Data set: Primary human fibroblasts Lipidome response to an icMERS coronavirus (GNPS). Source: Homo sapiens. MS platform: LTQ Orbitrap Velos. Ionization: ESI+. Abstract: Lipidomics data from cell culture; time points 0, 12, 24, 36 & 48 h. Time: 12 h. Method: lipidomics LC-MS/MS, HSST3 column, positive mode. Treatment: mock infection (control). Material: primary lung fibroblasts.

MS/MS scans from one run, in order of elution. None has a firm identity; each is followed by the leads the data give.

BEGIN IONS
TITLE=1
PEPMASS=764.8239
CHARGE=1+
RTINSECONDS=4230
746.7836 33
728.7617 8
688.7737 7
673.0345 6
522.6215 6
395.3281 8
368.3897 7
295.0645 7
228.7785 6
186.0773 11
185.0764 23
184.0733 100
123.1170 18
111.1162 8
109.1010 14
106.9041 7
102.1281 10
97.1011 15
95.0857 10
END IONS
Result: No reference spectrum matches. No formula scored well. Fragments with one fitting formula: 123.1170 C9H15+, 111.1162 C8H15+, 109.1010 C8H13+, 102.1281 C6H16N+, 97.1011 C7H13+, 95.0857 C7H11+.

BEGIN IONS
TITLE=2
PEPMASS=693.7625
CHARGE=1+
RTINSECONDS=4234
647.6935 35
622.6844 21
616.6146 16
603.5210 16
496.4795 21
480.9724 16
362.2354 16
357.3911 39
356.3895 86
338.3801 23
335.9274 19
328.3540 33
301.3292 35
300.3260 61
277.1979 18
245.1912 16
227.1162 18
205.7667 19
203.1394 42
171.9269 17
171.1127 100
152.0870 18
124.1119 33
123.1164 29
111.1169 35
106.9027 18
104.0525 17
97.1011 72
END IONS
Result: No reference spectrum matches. No formula scored well. Fragments with one fitting formula: 124.1119 C8H14N+, 123.1164 C9H15+, 111.1169 C8H15+, 97.1011 C7H13+.

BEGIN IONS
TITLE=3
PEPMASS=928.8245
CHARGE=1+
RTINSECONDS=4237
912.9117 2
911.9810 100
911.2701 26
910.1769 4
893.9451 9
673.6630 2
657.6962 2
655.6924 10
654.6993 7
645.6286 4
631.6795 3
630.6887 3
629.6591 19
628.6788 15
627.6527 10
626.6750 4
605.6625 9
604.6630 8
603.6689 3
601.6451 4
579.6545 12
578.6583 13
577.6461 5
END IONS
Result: Best ion formula, uncertain: C59H108NO6+. What was isolated is the M+2 isotope of that ion.

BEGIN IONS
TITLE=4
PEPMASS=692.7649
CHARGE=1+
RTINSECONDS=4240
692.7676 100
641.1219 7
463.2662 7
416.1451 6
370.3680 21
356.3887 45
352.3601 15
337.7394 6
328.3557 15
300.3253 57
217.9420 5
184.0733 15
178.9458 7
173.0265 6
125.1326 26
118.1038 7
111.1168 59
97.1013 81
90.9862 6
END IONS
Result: Likely inorganic or metal-containing ion. This scan alone may not settle the call. Estimated probability 0.74.

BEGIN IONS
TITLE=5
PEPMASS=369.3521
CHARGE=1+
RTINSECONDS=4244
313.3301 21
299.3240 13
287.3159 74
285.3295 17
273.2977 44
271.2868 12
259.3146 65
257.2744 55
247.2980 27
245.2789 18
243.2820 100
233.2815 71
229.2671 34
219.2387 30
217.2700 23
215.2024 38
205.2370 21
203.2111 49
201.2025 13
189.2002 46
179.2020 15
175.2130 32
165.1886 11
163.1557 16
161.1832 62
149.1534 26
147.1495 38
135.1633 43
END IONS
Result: Composition C27H45+; not identified further. This scan alone may not settle the call. Some main peaks are unassigned, so the spectrum may be mixed.

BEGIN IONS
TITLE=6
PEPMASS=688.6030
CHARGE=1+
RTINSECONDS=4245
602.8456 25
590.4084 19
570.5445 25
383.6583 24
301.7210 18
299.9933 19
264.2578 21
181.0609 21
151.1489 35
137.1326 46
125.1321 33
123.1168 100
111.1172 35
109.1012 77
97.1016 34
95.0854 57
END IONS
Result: Best ion formula, uncertain: C47H78NO2+. Estimated probability 0.51.
Annotated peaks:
  95.0854: C7H11+
  97.1016: C7H13+
  109.1012: C8H13+
  111.1172: C8H15+
  123.1168: C9H15+
  125.1321: C9H17+
  137.1326: C10H17+
  151.1489: C11H19+

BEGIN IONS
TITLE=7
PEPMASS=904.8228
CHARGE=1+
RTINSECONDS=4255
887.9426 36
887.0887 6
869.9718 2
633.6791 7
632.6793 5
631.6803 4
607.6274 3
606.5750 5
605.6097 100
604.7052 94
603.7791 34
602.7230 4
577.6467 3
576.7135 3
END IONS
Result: Best ion formula, uncertain: C57H108NO6+. What was isolated is the M+2 isotope of that ion.

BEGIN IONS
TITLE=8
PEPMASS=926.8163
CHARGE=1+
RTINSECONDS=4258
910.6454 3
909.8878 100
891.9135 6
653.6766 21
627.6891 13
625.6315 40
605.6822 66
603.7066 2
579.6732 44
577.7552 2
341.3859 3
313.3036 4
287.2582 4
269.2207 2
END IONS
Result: Best ion formula, uncertain: C59H108NO6+.

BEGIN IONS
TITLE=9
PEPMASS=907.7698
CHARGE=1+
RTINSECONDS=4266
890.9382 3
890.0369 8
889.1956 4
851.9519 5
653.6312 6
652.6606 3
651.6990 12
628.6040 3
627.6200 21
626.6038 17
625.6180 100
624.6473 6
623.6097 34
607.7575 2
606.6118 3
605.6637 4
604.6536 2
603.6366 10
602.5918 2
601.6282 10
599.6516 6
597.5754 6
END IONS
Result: C57H104NaO6+; most likely C57H104O6 as [M+Na]+. No structure assigned. Class: Glycerolipids. This scan alone may not settle the call. Estimated probability 0.91.
Annotated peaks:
  599.6516: C43H83+
  625.6180: C40H81O4+
  626.6038: C43H78O2+•
  651.6990: C44H91O2+

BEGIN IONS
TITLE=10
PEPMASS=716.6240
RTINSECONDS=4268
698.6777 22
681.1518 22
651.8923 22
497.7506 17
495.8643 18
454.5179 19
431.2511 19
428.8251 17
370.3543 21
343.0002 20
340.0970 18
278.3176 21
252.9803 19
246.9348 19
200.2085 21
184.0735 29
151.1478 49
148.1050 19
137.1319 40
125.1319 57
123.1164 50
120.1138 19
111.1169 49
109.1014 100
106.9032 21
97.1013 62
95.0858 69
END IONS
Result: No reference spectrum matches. Tentative formulas, best first: C45H82NO5+ 0.10. Fragments with one fitting formula: 151.1478 C11H19+, 125.1319 C9H17+, 123.1164 C9H15+, 120.1138 C4H14N3O+, 111.1169 C8H15+, 109.1014 C8H13+, 97.1013 C7H13+, 95.0858 C7H11+.

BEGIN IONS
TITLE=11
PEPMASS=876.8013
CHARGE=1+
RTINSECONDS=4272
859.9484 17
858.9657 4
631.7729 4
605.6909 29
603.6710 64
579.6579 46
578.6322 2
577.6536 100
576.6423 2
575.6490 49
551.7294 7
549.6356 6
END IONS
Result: Composition C55H106NO6+; not identified further. Class: Glycerolipids. This scan alone may not settle the call. Estimated probability 0.98.
Annotated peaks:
  549.6356: C39H81+
  575.6490: C41H83+

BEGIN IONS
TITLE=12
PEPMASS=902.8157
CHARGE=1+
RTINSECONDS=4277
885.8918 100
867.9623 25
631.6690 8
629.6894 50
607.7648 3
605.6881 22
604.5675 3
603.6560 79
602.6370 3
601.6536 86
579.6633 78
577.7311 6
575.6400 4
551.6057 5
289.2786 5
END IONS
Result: Best ion formula, uncertain: C57H108NO6+.

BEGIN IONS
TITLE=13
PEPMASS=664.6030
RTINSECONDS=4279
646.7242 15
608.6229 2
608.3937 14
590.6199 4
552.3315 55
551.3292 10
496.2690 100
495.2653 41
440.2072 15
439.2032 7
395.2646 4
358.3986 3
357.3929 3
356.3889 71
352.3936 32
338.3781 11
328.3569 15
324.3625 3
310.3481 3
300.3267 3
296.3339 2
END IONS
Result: Best ion formula, uncertain: C45H78NO2+. This scan alone may not settle the call.

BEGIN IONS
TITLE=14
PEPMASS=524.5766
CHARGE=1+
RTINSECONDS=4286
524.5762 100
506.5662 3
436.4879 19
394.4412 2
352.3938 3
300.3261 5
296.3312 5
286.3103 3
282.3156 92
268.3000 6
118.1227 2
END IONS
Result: C35H74NO+; most likely C35H74NO as [M]+. No structure assigned. Class: Organonitrogen compounds. Estimated probability 0.76.
Annotated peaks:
  268.3000: C18H38N+
  282.3156: C19H40N+
  296.3312: C20H42N+
  300.3261: C19H42NO+
  436.4879: C30H62N+ loss of C5H12O
  524.5762: C35H74NO+ precursor

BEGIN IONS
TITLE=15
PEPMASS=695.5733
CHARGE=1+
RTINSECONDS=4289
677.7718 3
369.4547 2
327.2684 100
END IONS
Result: Likely the lipid CE 20:4 (C47H76O2, [M+Na]+). This scan alone may not settle the call. Estimated probability 0.75.

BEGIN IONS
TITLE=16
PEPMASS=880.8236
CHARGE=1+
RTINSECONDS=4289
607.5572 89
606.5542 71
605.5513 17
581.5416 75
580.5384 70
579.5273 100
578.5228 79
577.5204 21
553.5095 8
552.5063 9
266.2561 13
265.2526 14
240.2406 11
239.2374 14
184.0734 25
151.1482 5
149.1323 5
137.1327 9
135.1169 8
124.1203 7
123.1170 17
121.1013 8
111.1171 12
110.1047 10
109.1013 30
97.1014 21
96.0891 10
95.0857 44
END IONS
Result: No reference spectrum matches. No formula scored well. Fragments with one fitting formula: 151.1482 C11H19+, 149.1323 C11H17+, 137.1327 C10H17+, 135.1169 C10H15+, 123.1170 C9H15+, 121.1013 C9H13+, 111.1171 C8H15+, 109.1013 C8H13+, 97.1014 C7H13+, 95.0857 C7H11+.

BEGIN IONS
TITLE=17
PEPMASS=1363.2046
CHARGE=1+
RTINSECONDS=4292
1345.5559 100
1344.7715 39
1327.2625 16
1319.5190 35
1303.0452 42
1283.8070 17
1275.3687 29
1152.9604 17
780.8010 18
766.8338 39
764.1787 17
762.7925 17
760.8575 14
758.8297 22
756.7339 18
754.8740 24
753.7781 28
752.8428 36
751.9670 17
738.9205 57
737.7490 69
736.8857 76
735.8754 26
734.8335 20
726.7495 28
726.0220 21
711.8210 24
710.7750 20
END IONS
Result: Best ion formula, uncertain: C94H156NO4+. This ion alone may not settle the call. Some main peaks are unassigned, so the spectrum may be mixed.

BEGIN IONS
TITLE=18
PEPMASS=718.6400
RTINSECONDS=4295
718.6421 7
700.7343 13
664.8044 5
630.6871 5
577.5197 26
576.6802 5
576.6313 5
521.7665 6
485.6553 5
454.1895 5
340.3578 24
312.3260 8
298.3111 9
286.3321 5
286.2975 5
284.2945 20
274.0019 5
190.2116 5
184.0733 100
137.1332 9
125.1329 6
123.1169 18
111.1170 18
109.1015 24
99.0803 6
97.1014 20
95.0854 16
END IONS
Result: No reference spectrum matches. No formula scored well. Fragments with one fitting formula: 137.1332 C10H17+, 125.1329 C9H17+, 123.1169 C9H15+, 111.1170 C8H15+, 109.1015 C8H13+, 97.1014 C7H13+, 95.0854 C7H11+.

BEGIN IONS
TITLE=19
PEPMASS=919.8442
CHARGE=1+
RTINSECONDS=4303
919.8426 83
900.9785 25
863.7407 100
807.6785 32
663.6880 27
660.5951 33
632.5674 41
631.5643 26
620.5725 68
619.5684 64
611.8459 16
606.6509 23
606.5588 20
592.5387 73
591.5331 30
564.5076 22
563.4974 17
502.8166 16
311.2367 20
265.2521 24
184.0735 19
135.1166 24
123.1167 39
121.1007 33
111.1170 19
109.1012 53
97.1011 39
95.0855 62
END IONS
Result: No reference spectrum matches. No formula scored well. Fragments with one fitting formula: 135.1166 C10H15+, 123.1167 C9H15+, 121.1007 C9H13+, 111.1170 C8H15+, 109.1012 C8H13+, 97.1011 C7H13+, 95.0855 C7H11+.
